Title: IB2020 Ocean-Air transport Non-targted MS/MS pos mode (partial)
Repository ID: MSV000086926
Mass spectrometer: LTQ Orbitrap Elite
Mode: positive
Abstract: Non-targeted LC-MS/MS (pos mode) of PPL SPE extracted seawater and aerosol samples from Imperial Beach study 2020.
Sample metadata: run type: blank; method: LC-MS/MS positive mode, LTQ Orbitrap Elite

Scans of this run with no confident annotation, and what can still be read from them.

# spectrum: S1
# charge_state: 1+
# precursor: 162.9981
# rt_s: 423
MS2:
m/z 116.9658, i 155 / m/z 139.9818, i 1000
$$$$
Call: Reads as inorganic or metal-containing ion. (p = 0.80)

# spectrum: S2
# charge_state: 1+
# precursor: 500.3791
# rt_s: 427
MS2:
m/z 59.0468, i 130 / m/z 59.0498, i 510, ann C3H7O+ / m/z 115.0753, i 90, ann C6H11O2+ / m/z 117.0907, i 1000, ann C6H13O2+ / m/z 143.1306, i 43 / m/z 175.1328, i 285, ann C9H19O3+ / m/z 233.1747, i 129, ann C12H25O4+
$$$$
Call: [M+NH4]+ of C24H50O9; a weak lead is PPG (8), CC(O)COC(C)COC(C)COC(C)COC(C)COC(C)COC(C)COC(C)CO or something close to it. Class: Organooxygen compounds. A better scan would help confirm this. (p = 0.54).
Chance of each structure for C24H50O9 [M+NH4]+: PPG (8), CC(O)COC(C)COC(C)COC(C)COC(C)COC(C)COC(C)COC(C)CO, p=0.17; CC(O)COC(C)COC(C)COC(C)COCC(C)OCC(C)OCC(C)OCC(C)O, p=0.03; something else, p=0.80

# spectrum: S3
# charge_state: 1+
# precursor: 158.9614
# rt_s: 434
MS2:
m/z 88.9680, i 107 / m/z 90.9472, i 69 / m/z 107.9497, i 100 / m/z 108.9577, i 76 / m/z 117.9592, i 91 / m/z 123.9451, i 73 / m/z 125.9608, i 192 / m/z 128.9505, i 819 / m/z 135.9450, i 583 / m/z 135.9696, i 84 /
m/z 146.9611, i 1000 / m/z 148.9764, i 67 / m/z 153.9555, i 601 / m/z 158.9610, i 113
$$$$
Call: Reads as inorganic or metal-containing ion. (p = 0.80)

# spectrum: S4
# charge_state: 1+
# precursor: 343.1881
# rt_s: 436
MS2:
m/z 55.0547, i 69, ann C4H7+ / m/z 57.0703, i 216, ann C4H9+ / m/z 83.0853, i 204, ann C6H11+ / m/z 89.0595, i 67, ann C4H9O2+ / m/z 98.9839, i 356, ann H4O4P+ / m/z 101.0956, i 289, ann C6H13O+ / m/z 124.9994, i 183, ann C2H6O4P+ / m/z 142.1221, i 49 / m/z 143.0102, i 1000, ann C2H8O5P+ / m/z 169.0243, i 81 /
m/z 187.0356, i 121, ann C4H12O6P+ (loss of C10H20O) / m/z 199.0730, i 306, ann C6H16O5P+ (loss of C8H16O2) / m/z 243.0991, i 572, ann C8H20O6P+ (loss of C6H12O)
$$$$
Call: [M+H]+ of C14H31O7P; best candidate, uncertain: bis(2-butoxyethyl) 2-hydroxyethyl phosphate, CCCCOCCOP(=O)(OCCO)OCCOCCCC. Class: Organic phosphoric acids and derivatives. (p = 0.62).
Chance of each structure for C14H31O7P [M+H]+: bis(2-butoxyethyl) 2-hydroxyethyl phosphate, CCCCOCCOP(=O)(OCCO)OCCOCCCC, p=0.62; CCCCOCCOCCOP(=O)(O)OCCOCCCC (in silico), p=0.05; something else, p=0.33

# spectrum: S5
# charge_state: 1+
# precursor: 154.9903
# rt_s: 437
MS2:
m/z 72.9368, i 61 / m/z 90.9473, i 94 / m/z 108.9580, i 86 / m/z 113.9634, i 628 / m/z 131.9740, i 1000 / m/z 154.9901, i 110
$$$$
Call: Reads as inorganic or metal-containing ion. (p = 0.80)

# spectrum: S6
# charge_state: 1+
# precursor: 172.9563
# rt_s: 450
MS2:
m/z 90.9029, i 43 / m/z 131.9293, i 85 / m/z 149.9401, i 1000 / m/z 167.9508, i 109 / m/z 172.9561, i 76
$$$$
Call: Reads as inorganic or metal-containing ion. (p = 0.80)

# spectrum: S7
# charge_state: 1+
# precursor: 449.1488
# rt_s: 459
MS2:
m/z 75.0872, i 60 / m/z 83.9327, i 49 / m/z 107.9444, i 53 / m/z 134.1207, i 48 / m/z 144.1222, i 50 / m/z 160.1966, i 51 / m/z 255.9373, i 79 / m/z 260.9913, i 156, ann C5H11O8P2+ (loss of C14H20) / m/z 291.1578, i 79, ann C17H23O4+ (loss of C2H8O4P2) / m/z 337.0230, i 997, ann C11H15O8P2+ (loss of C8H16) /
m/z 346.7191, i 71 / m/z 393.0852, i 1000, ann C15H23O8P2+ (loss of C4H8) / m/z 422.9252, i 57 / m/z 449.1437, i 131, ann precursor
$$$$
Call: Tentative composition C19H31O8P2+. A better scan would help confirm this. (p = 0.71).
Chance of each structure for C19H30O8P2 [M+H]+: CC(C)(C)c1ccc(OP2(=O)OCC3(COP(=O)(O)OC3)CO2)c(C(C)(C)C)c1, p=0.32; something else, p=0.68

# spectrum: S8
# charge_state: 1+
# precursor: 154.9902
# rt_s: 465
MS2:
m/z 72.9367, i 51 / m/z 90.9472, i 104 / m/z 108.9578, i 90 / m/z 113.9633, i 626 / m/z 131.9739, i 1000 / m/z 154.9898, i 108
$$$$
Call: Reads as inorganic or metal-containing ion. (p = 0.80)

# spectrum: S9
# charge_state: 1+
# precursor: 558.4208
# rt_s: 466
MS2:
m/z 59.0467, i 122 / m/z 59.0496, i 581, ann C3H7O+ / m/z 99.0797, i 42, ann C6H11O+ / m/z 101.0954, i 46, ann C6H13O+ / m/z 115.0747, i 112, ann C6H11O2+ / m/z 117.0906, i 1000, ann C6H13O2+ / m/z 135.1007, i 73, ann C6H15O3+ / m/z 175.1324, i 298, ann C9H19O3+ / m/z 193.0504, i 43 / m/z 223.1794, i 42 /
m/z 233.1745, i 102, ann C12H25O4+ / m/z 378.3100, i 43
$$$$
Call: [M+NH4]+ of C27H56O10; best candidate, uncertain: PPG (9), CC(O)COC(C)COC(C)COC(C)COC(C)COC(C)COC(C)COC(C)COC(C)CO. (p = 0.69).
Chance of each structure for C27H56O10 [M+NH4]+: PPG (9), CC(O)COC(C)COC(C)COC(C)COC(C)COC(C)COC(C)COC(C)COC(C)CO, p=0.69; something else, p=0.31

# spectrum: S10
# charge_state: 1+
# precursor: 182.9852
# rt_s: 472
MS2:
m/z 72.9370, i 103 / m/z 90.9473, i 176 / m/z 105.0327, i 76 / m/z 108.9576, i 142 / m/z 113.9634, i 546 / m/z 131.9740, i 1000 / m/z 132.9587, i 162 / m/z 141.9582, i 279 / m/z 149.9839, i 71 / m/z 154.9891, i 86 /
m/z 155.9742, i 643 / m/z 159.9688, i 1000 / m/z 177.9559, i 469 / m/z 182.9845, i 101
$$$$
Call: Reads as inorganic or metal-containing ion. (p = 0.80)

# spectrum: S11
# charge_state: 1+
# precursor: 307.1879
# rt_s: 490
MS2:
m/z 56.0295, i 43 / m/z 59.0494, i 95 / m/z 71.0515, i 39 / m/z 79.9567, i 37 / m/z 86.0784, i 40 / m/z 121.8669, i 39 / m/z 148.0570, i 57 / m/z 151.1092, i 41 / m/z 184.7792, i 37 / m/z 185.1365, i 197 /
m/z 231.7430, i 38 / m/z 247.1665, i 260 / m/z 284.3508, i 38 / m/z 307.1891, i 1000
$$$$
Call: Losses from the precursor: C2H4O2 to 247.1665.

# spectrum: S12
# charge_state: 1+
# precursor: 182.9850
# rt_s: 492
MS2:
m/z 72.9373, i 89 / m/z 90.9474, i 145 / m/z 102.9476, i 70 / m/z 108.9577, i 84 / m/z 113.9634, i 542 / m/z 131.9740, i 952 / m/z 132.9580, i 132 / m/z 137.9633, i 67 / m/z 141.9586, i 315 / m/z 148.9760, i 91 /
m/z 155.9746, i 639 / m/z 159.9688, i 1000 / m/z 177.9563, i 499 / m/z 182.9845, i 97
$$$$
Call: Reads as inorganic or metal-containing ion. (p = 0.80)

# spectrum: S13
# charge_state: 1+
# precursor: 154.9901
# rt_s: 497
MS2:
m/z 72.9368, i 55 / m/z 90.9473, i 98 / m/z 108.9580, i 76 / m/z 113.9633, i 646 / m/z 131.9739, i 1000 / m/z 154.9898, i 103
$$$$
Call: Reads as inorganic or metal-containing ion. (p = 0.80)

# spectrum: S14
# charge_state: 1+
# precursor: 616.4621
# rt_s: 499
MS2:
m/z 59.0468, i 165 / m/z 59.0498, i 558, ann C3H7O+ / m/z 101.0961, i 64, ann C6H13O+ / m/z 115.0754, i 112, ann C6H11O2+ / m/z 117.0906, i 1000, ann C6H13O2+ / m/z 134.9290, i 62 / m/z 175.1322, i 358, ann C9H19O3+ / m/z 180.8118, i 56 / m/z 182.2305, i 61 / m/z 185.0200, i 61 /
m/z 219.2173, i 56 / m/z 233.1740, i 81, ann C12H25O4+ / m/z 305.3823, i 64 / m/z 317.2291, i 58
$$$$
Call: Tentative composition C30H66NO11+. A better scan would help confirm this. (p = 0.72).
Chance of each structure for C30H62O11 [M+NH4]+: CCCCCCCCCCOCCOCCOCCOCCOCCOCCOCCOCCOCCOCCO, p=0.17; something else, p=0.83

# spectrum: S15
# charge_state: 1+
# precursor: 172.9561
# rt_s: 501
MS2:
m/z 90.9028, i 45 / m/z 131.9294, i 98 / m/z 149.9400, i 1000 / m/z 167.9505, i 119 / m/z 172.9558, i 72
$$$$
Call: Reads as inorganic or metal-containing ion. (p = 0.80)

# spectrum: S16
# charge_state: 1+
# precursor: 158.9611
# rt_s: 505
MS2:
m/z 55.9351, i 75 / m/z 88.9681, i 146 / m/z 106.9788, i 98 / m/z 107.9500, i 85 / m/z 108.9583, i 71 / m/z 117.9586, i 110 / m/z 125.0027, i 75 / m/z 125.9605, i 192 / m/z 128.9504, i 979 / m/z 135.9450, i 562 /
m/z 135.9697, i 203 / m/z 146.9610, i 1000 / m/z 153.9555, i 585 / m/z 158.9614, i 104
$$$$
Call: Reads as inorganic or metal-containing ion. (p = 0.80)

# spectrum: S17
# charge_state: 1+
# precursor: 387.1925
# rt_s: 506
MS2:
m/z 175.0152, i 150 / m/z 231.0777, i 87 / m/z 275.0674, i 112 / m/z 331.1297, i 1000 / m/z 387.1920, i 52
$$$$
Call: Candidate ion formulas, none certain: C19H32O6P+ 0.50; C24H28NaO3+ 0.08. Losses from the precursor: C4H8 to 331.1297.

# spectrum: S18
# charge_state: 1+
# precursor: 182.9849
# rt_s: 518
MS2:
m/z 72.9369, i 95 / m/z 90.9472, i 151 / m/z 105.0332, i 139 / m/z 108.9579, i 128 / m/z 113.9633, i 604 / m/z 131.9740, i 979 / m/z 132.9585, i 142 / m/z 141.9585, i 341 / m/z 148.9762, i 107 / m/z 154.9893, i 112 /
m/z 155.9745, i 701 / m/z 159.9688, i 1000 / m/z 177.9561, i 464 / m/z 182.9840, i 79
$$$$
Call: Reads as inorganic or metal-containing ion. (p = 0.80)

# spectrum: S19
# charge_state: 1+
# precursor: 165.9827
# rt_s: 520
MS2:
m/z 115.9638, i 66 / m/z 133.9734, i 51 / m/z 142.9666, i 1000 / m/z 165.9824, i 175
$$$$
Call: Reads as inorganic or metal-containing ion. (p = 0.80)

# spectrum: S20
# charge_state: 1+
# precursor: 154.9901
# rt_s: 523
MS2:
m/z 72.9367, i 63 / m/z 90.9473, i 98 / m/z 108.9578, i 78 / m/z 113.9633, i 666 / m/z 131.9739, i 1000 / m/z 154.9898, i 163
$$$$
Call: Reads as inorganic or metal-containing ion. (p = 0.80)

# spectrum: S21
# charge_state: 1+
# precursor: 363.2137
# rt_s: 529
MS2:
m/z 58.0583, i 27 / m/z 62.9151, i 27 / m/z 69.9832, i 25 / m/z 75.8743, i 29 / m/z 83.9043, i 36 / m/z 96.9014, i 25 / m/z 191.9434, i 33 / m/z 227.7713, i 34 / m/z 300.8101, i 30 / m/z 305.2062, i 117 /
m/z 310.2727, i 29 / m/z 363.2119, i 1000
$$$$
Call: Tentative composition C19H32NaO5+. A better scan would help confirm this.

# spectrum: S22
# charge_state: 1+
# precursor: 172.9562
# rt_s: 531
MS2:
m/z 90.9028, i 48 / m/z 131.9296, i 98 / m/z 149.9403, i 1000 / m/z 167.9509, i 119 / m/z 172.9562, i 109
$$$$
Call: Reads as inorganic or metal-containing ion. (p = 0.80)

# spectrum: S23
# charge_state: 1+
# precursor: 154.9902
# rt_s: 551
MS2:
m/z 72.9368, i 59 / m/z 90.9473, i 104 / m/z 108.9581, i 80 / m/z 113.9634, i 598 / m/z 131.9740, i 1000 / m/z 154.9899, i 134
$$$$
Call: Reads as inorganic or metal-containing ion. (p = 0.80)

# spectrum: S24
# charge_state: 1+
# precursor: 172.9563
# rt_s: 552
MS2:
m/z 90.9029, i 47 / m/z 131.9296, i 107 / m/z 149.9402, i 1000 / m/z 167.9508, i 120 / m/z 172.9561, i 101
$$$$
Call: Reads as inorganic or metal-containing ion. (p = 0.80)

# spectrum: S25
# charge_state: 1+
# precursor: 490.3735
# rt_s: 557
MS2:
m/z 104.1066, i 334, ann C5H14NO+ / m/z 132.1016, i 103, ann C6H14NO2+ / m/z 490.3729, i 1000, ann precursor
$$$$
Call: Likely LDGCC 16:0, CCCCCCCCCCCCCCCC(=O)OCC(O)COC(OCC[N+](C)(C)C)C(=O)[O-] or a close isomer (C26H51NO7, [M+H]+). (p = 0.84).
Chance of each structure for C26H51NO7 [M+H]+: LDGCC 16:0, CCCCCCCCCCCCCCCC(=O)OCC(O)COC(OCC[N+](C)(C)C)C(=O)[O-], p=0.84; something else, p=0.16

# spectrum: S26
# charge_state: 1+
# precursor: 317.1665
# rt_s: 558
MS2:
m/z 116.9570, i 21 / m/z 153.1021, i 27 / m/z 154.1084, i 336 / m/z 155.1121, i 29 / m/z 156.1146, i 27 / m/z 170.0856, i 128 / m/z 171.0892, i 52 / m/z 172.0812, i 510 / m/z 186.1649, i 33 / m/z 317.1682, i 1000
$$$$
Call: No confident match or formula.

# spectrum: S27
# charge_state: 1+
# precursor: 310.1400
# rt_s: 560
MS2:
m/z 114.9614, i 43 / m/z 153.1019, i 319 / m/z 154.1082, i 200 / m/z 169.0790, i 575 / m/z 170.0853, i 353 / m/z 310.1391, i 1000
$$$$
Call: No confident match or formula.

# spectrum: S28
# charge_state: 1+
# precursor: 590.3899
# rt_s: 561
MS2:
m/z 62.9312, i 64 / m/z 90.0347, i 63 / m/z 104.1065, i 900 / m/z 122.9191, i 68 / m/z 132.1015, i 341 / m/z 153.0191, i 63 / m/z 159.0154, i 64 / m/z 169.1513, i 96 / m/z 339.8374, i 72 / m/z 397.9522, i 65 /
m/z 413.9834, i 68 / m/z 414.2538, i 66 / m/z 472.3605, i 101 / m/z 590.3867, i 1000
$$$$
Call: Ion formula C30H56NO10+; adduct and structure open. A better scan would help confirm this. (p = 0.95)

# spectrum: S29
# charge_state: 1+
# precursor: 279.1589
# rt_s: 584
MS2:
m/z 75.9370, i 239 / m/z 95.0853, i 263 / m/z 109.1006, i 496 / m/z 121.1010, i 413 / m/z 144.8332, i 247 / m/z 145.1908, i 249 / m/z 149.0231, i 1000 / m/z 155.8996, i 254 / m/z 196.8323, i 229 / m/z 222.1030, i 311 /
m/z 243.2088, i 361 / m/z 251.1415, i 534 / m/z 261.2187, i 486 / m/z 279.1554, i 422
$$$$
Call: Ion C16H23O4+, likely [M+H]+ of C16H22O4; structure open.
